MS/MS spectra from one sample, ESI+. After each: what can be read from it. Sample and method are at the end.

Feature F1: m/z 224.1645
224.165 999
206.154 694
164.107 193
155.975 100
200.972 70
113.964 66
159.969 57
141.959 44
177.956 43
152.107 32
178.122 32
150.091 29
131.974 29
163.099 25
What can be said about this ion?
Low-mass fragments fit 164.107 C10H14NO+. Retention time: 491 s.

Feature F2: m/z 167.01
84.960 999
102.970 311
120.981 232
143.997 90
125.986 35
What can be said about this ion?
Reads as calcium adduct ion (CaC3H8N2O2Na+). Confidence 0.86. Retention time: 501 s.

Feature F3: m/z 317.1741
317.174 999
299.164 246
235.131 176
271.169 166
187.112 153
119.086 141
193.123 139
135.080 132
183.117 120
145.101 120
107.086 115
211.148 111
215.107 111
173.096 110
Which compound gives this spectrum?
Low-mass fragments fit 135.080 C9H11O+, 119.086 C9H11+, 107.086 C8H11+. Retention time: 502 s.

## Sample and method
Source given for the study: environmental samples
MS platform: Q Exactive
Study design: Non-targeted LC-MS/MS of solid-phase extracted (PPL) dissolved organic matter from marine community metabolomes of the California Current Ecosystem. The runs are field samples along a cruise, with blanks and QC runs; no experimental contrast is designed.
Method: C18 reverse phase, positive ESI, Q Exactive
Latitude and longitude as deposited: 34.85 N, 121.60 W
Material: seawater dissolved organic matter
Extract: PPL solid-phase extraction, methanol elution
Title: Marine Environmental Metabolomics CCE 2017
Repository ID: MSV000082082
